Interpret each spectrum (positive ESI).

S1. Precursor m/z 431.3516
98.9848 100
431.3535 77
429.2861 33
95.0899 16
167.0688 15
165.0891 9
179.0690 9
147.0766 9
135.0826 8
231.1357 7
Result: Tentative composition C28H47O3+. Some main peaks are unassigned, so the spectrum may be mixed. RT 549 s.

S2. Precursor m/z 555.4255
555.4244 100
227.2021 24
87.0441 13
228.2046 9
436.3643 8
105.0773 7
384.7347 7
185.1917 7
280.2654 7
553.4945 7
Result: Tentative composition C30H60NaO7+. This scan alone may not settle the call. RT 521 s.

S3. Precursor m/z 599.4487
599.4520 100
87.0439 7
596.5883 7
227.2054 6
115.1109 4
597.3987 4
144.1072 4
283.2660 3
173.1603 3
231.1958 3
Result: Tentative composition C34H63O8+. This scan alone may not settle the call. RT 520 s.

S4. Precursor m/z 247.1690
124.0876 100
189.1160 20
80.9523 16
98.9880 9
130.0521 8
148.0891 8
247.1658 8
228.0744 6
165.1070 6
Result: Tentative composition C16H23O2+. This scan alone may not settle the call. (p = 0.86). RT 566 s.

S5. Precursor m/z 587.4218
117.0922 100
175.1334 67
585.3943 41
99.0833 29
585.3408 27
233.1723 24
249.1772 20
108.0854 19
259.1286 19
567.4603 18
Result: Unassigned. RT 562 s.

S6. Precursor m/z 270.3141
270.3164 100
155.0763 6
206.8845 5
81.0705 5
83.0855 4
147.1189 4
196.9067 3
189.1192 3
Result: Tentative composition C18H40N+. This scan alone may not settle the call. RT 527 s.

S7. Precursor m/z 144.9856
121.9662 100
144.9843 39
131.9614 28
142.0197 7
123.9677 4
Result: Tentative composition C5H2N2NaS+. Some main peaks are unassigned, so the spectrum may be mixed. RT 578 s.

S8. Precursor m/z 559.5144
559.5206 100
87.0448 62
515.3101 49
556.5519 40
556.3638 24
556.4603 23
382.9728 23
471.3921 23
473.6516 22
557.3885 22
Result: Tentative composition C34H68N2NaO2+. Another ion of the same compound would help confirm this. RT 587 s.

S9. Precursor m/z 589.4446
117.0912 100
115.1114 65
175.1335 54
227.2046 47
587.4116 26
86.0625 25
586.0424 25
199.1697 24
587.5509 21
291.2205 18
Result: Tentative composition C36H61O6+. This scan alone may not settle the call. RT 524 s.

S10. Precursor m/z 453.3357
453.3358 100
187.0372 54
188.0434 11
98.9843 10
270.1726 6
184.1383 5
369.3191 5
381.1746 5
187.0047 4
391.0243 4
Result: Composition C30H45O3+; not identified further. This scan alone may not settle the call. RT 551 s.

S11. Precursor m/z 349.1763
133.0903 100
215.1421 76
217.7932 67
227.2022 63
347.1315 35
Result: Tentative composition C18H25N2O5+. RT 553 s.

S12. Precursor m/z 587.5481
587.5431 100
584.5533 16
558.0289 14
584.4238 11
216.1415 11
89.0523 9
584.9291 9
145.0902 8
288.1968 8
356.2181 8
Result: Tentative composition C36H72N2NaO2+. Another ion of the same compound would help confirm this. RT 536 s.

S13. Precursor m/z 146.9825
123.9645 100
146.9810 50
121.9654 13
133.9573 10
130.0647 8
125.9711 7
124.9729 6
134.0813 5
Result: Likely inorganic or metal-containing ion. (p = 0.80). RT 590 s.

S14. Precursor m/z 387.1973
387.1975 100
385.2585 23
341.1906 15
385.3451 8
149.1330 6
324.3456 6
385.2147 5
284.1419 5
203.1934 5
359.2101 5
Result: Losses from the precursor: CH2O2 to 341.1906. Small ions: 149.1330 C11H17+. RT 567 s.

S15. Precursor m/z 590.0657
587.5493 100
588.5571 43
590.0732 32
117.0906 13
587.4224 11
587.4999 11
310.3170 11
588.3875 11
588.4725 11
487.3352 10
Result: Likely inorganic or metal-containing ion. This scan alone may not settle the call. (p = 0.78). RT 551 s.

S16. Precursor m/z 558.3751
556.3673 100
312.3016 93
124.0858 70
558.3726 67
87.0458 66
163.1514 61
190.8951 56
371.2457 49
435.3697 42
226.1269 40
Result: Not annotated. RT 550 s.

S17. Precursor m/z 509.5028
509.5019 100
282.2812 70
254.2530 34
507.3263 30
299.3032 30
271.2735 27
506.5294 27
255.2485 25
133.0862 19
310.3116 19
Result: Tentative composition C32H65N2O2+. This scan alone may not settle the call. RT 582 s.

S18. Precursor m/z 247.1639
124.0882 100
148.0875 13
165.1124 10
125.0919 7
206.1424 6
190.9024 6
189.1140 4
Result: Tentative composition C11H23N2O4+. This scan alone may not settle the call. (p = 0.77). RT 575 s.
Peaks:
  m/z 148.0875 C10H12O+•
  m/z 165.1124 C7H17O4+

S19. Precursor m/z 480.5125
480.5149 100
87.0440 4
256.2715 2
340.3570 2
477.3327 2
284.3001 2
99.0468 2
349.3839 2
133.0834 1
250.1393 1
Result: Tentative composition C32H66NO+. This scan alone may not settle the call. RT 571 s.

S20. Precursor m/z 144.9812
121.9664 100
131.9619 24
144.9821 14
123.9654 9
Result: Likely inorganic or metal-containing ion. (p = 0.80). RT 577 s.

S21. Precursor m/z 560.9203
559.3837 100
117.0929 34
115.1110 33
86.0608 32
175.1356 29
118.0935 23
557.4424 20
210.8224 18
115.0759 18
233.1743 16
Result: Small ions: 115.0759 C6H11O2+, 86.0608 C4H8NO+. RT 515 s.

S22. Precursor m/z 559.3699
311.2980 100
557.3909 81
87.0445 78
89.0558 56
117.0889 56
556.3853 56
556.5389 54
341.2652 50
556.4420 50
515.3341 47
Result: Small ions: 87.0445 C4H7O2+. RT 569 s.

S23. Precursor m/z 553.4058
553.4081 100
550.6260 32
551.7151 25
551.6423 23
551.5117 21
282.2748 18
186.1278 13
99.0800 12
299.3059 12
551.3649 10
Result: Composition C30H58NaO7+; not identified further. Another ion of the same compound would help confirm this. RT 528 s.

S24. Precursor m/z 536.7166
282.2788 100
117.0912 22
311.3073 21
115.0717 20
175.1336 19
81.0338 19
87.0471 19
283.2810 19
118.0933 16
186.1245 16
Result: Small ions: 117.0912 C6H13O2+, 81.0338 C5H5O+. RT 527 s.

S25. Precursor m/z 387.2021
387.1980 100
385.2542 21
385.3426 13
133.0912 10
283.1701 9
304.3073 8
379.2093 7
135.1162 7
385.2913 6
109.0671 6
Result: Small ions: 135.1162 C10H15+. RT 562 s.

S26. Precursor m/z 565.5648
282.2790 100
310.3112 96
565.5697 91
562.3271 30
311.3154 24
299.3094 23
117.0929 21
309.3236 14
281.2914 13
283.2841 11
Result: Tentative composition C36H73N2O2+. This scan alone may not settle the call. (p = 0.82). RT 533 s.
Ranked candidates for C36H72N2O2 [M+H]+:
  N-[2-(hexadecanoylamino)ethyl]octadecanamide, CCCCCCCCCCCCCCCCCC(=O)NCCNC(=O)CCCCCCCCCCCCCCC 21%
  N-[4-(hexadecanoylamino)butyl]hexadecanamide, CCCCCCCCCCCCCCCC(=O)NCCCCNC(=O)CCCCCCCCCCCCCCC 12%
  other 67%
Peaks:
  m/z 282.2790 C18H36NO+
  m/z 310.3112 C20H40NO+
  m/z 565.5697 C36H73N2O2+ precursor

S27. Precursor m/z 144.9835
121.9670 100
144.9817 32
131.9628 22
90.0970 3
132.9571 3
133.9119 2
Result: Tentative composition C5H2N2NaS+. This scan alone may not settle the call. Some main peaks are unassigned, so the spectrum may be mixed. RT 585 s.

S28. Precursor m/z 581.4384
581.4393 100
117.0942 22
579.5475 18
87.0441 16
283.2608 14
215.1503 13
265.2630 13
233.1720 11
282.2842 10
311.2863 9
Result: Tentative composition C32H62NaO7+. This scan alone may not settle the call. RT 553 s.

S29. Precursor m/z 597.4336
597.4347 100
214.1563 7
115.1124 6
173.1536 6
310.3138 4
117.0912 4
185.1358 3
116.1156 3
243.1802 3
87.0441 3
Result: Tentative composition C32H62NaO8+. Another ion of the same compound would help confirm this. RT 523 s.

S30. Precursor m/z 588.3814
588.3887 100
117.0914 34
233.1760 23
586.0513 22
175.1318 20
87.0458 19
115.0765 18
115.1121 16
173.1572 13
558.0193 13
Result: Small ions: 117.0914 C6H13O2+, 115.1121 C7H15O+. RT 520 s.

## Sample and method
Organism: Homo sapiens
Mass spectrometer: maXis
Study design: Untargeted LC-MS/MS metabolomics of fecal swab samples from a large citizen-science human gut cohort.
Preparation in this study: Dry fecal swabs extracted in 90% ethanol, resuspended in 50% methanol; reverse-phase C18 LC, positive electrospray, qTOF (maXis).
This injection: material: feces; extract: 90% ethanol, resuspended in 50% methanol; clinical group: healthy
Study: AmericanGut3K dataset
Keywords: Fecal
